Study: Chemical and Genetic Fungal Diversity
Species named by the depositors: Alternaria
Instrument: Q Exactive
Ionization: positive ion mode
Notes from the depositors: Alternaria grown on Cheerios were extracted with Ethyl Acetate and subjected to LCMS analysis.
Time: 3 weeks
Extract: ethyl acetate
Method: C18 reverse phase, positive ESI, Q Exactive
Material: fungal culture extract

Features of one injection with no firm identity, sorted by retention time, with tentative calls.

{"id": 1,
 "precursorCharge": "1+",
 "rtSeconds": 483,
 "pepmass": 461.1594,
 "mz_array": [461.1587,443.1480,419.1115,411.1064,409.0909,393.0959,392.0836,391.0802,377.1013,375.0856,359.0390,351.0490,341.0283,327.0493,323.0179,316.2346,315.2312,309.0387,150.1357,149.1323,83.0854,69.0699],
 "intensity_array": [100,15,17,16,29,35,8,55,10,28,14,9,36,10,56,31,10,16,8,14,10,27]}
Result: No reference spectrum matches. No formula scored well. Losses from the precursor: H2O to 443.1480, C5H8 to 393.0959. By mass alone: 149.1323 C11H17+, 83.0854 C6H11+, 69.0699 C5H9+.

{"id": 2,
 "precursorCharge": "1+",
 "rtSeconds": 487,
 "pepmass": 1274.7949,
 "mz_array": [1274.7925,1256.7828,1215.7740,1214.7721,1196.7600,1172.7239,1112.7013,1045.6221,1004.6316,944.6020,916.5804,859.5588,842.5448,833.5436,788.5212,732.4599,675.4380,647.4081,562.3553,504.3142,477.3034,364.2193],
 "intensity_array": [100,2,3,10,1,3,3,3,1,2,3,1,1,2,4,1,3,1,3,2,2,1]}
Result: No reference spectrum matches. No formula scored well. Losses from the precursor: H2O to 1256.7828, C2H4O2 to 1214.7721.

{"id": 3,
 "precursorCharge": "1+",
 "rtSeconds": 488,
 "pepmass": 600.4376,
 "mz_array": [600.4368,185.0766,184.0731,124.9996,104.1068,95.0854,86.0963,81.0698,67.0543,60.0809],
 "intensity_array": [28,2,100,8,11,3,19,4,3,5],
 "ion": ["C33H63NO6P+ precursor","","C5H15NO4P+","C2H6O4P+","C5H14NO+","","C5H12N+","","","C3H10N+"]}
Result: Likely the lipid LPC 25:2 or its isomer PC O-25:2 (C33H64NO7P, [M+H-H2O]+).

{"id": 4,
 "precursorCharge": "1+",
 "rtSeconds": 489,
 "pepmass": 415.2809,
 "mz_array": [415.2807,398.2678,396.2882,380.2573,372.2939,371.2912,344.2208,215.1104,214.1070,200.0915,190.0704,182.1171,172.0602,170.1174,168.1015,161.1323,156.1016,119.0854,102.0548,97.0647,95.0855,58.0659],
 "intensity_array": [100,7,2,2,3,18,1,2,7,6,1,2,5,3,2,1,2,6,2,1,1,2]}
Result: Ion formula probably C24H40NaO4+.

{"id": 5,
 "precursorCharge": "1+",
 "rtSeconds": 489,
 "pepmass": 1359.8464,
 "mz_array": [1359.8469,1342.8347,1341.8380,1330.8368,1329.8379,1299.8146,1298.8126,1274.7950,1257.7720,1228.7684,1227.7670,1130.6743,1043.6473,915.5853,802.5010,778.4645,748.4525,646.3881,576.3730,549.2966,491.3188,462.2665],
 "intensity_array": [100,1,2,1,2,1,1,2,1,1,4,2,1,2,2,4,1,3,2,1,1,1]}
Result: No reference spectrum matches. No formula scored well. Losses from the precursor: H2O to 1341.8380, CH2O to 1329.8379.

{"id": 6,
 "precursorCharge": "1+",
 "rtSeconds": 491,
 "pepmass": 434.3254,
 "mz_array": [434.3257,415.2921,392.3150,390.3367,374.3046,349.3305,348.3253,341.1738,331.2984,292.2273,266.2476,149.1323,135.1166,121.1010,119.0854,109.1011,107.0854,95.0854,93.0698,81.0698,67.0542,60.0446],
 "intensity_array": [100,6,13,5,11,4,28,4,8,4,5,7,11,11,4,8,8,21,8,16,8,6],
 "ion": ["C26H44NO4+ precursor","","C24H42NO3+ (C2H2O lost)","C25H44NO2+ (CO2 lost)","C24H40NO2+ (C2H4O2 lost)","","C23H42NO+ (C3H2O3 lost)","","C23H39O+ (C3H5NO3 lost)","C18H30NO2+ (C8H14O2 lost)","C17H32NO+ (C9H12O3 lost)","C11H17+","C10H15+","C9H13+","C9H11+","C8H13+","C8H11+","C7H11+","C7H9+","C6H9+","C5H7+","C2H6NO+"]}
Result: Ion formula probably C26H44NO4+.

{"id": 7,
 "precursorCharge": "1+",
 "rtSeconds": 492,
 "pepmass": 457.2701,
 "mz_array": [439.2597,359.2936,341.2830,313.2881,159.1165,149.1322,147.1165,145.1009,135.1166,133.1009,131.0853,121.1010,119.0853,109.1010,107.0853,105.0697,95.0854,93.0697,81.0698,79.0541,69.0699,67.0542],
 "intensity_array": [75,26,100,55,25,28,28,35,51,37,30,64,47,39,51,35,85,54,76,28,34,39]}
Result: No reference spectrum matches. Candidate ion formulas, none certain: C24H42O6P+ (score 0.65, explains 93%); C26H37N2O5+ (score 0.29, explains 100%). Top candidate: [M+H]+ of C24H41O6P. If C24H42O6P+: peaks explained: 439.2597 C24H40O5P+, 359.2936 C24H39O2+, 313.2881 C23H37+, 159.1165 C12H15+, 149.1322 C11H17+, 147.1165 C11H15+, 145.1009 C11H13+, 135.1166 C10H15+, 133.1009 C10H13+, 131.0853 C10H11+, 121.1010 C9H13+, 119.0853 C9H11+, 109.1010 C8H13+, 107.0853 C8H11+, 105.0697 C8H9+, 95.0854 C7H11+, 93.0697 C7H9+, 81.0698 C6H9+, 79.0541 C6H7+, 69.0699 C5H9+, 67.0542 C5H7+. Losses from the precursor: H2O to 439.2597, H3PO4 to 359.2936.

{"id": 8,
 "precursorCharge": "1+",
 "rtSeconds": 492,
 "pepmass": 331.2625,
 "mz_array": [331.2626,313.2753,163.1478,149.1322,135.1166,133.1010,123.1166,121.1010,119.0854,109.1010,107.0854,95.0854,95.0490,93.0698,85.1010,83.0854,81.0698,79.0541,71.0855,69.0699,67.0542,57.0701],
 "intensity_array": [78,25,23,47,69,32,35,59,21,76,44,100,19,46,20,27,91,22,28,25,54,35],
 "ion": ["C22H35O2+ precursor","","C12H19+ (C10H16O2 lost)","C11H17+ (C11H18O2 lost)","C10H15+ (C12H20O2 lost)","C10H13+ (C12H22O2 lost)","C9H15+","C9H13+","C9H11+","C8H13+","C8H11+","C7H11+","C6H7O+","C7H9+","C6H13+","C6H11+","C6H9+","C6H7+","C5H11+","C5H9+","C5H7+","C4H9+"]}
Result: Tentatively the lipid FA 22:4;O (C22H36O3, [M+H-H2O]+).
